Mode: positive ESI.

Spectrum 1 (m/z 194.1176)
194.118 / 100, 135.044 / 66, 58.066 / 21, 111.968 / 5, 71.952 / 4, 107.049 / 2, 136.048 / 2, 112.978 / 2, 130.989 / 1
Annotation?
[M]+ of C11H16NO2; a weak lead is (4-carboxyphenyl)methyl-trimethylazanium, C[N+](C)(C)Cc1ccc(C(=O)O)cc1 or something close to it. RT 2.1 min.
Ranked candidates for C11H16NO2 [M]+: (4-carboxyphenyl)methyl-trimethylazanium, C[N+](C)(C)Cc1ccc(C(=O)O)cc1 (0.48); (3-carboxyphenyl)methyl-trimethylazanium, C[N+](C)(C)Cc1cccc(C(=O)O)c1 (0.06); other (0.46)
Peak formulas, by exact mass: 58.066 C3H8N+ (loss of C8H8O2); 135.044 C8H7O2+ (loss of C3H9N); 194.118 C11H16NO2+ precursor

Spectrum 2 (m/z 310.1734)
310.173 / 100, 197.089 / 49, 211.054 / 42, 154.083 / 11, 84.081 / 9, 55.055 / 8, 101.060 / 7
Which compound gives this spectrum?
Best ion formula, uncertain: C13H25N3NaO4+. RT 2.1 min.
Peak formulas, by exact mass: 55.055 C4H7+; 84.081 C5H10N+; 101.060 C5H9O2+; 154.083 C6H13NNaO2+ (loss of C7H12N2O2); 197.089 C7H14N2NaO3+ (loss of C6H11NO); 310.173 C13H25N3NaO4+ precursor

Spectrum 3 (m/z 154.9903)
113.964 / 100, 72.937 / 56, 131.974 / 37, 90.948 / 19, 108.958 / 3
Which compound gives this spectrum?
Likely inorganic or metal-containing ion. RT 2.1 min.

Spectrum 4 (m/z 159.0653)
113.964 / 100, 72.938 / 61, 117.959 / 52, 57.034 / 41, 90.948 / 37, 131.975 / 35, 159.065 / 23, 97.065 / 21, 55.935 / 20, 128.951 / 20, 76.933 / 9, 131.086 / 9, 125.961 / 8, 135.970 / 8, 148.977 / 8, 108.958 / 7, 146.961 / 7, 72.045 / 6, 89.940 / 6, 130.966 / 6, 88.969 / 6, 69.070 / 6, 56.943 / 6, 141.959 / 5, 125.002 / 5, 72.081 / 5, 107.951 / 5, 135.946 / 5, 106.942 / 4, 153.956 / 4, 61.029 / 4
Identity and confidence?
Best ion formula, uncertain: C7H11O4+. This spectrum alone may not be enough to confirm it. Some main peaks are unassigned, so the spectrum may be mixed. RT 2.2 min.

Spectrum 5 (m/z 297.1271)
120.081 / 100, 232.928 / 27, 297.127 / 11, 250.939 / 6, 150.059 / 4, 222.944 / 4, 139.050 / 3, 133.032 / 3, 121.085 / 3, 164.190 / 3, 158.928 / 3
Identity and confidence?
Likely H-Phe-Met-OH, CSCCC(NC(=O)C(N)Cc1ccccc1)C(=O)O or a close isomer (C14H20N2O3S, [M+H]+). Likely class: Carboxylic acids and derivatives. RT 2.2 min.
Ranked candidates for C14H20N2O3S [M+H]+: H-Phe-Met-OH, CSCCC(NC(=O)C(N)Cc1ccccc1)C(=O)O (0.73); other (0.27)
Peak formulas, by exact mass: 120.081 C8H10N+ (loss of C6H11NO3S); 150.059 C5H12NO2S+ (loss of C9H9NO); 297.127 C14H21N2O3S+ precursor

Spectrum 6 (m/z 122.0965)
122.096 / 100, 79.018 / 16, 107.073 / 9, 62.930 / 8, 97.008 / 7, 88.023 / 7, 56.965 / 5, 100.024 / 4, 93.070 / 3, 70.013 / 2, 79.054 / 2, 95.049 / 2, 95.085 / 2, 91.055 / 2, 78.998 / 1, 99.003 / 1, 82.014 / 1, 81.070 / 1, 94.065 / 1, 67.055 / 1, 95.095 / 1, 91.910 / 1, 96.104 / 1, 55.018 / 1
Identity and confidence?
Ion C8H12N+, likely [M+H]+ of C8H11N; structure open. RT 2.2 min.

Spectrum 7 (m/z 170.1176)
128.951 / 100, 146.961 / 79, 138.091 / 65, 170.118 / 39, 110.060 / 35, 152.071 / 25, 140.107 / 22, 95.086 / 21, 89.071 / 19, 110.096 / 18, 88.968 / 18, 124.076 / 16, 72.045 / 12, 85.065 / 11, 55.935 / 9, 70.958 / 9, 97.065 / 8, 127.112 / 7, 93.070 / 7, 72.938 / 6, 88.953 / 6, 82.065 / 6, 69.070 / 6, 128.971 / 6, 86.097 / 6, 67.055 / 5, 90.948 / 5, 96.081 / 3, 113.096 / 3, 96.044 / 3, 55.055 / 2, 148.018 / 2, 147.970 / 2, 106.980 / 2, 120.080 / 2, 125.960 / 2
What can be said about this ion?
Ion C9H16NO2+, likely [M+H]+ of C9H15NO2; structure open. RT 2.2 min.

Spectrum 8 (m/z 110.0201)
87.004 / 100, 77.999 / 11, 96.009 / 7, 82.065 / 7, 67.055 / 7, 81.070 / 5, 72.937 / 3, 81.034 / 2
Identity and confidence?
Likely magnesium adduct ion: MgC2H4N3O+. A better scan would help confirm this. RT 2.3 min.

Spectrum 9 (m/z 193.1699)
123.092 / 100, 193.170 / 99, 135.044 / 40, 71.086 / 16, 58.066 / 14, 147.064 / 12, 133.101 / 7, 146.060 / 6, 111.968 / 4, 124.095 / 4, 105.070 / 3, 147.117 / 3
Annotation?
Best ion formula, uncertain: C12H21N2+. RT 2.3 min.
Peak formulas, by exact mass: 58.066 C3H8N+ (loss of C9H13N); 71.086 C5H11+ (loss of C7H10N2); 123.092 C7H11N2+ (loss of C5H10); 133.101 C10H13+ (loss of C2H8N2); 193.170 C12H21N2+ precursor

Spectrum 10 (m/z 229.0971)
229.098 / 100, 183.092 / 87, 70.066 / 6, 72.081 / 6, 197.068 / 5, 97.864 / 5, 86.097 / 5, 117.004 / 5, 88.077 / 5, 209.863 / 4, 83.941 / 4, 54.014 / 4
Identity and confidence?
Best ion formula, uncertain: C13H13N2O2+. RT 2.3 min.
Ranked candidates for C13H12N2O2 [M+H]+: CC1=NC(C(=O)O)Cc2c1[nH]c1ccccc21 (0.32); other (0.68)
Peak formulas, by exact mass: 70.066 C4H8N+ (loss of C9H5NO2); 183.092 C12H11N2+ (loss of CH2O2); 229.098 C13H13N2O2+ precursor

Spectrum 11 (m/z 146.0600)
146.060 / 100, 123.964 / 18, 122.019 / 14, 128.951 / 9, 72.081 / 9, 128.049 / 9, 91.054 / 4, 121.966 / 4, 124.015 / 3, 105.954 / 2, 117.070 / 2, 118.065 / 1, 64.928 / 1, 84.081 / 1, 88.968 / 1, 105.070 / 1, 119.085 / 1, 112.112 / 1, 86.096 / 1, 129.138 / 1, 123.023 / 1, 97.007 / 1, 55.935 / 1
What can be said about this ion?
Best ion formula, uncertain: C9H8NO+. RT 2.3 min.

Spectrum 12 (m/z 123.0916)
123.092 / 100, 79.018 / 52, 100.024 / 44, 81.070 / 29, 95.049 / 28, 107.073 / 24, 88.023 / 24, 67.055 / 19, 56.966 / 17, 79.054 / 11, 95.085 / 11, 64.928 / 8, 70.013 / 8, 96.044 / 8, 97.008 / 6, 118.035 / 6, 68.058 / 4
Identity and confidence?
Best ion formula, uncertain: C7H11N2+. A better scan would help confirm this. RT 2.3 min.

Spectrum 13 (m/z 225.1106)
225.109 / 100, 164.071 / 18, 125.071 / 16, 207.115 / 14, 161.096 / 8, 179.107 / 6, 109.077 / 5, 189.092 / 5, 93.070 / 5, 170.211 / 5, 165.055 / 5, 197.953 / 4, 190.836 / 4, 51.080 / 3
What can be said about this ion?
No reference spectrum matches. No confident formula. Losses from the precursor: CH2O2 + H2O to 161.096. Fragments with one fitting formula: 109.077 C6H9N2+, 93.070 C7H9+. RT 2.3 min.

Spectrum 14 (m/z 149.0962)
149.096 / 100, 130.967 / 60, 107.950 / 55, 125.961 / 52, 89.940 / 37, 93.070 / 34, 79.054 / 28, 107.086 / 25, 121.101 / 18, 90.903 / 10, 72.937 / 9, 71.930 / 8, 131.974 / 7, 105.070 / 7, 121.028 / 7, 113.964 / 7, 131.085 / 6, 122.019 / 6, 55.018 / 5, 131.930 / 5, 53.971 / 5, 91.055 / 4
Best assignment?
Ion formula C10H13O+; adduct and structure open. RT 2.4 min.

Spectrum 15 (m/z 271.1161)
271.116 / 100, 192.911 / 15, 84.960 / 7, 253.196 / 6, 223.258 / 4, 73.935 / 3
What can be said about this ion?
Likely inorganic or metal-containing ion. A better scan would help confirm this. RT 2.4 min.

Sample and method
Organism: Rattus norvegicus
MS platform: Q Exactive
Preparation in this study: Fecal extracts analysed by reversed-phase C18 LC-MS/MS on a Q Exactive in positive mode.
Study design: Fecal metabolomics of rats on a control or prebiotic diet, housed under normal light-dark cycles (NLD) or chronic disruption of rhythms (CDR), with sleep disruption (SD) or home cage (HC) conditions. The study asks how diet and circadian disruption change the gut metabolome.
Treatment: prebiotic diet
Material: feces
Setting: chronic disruption of rhythms
Project: ONR Primary - Rat - fecal
Keywords: ONR, Stool, metabolomics, sleep, GNPS
Accession: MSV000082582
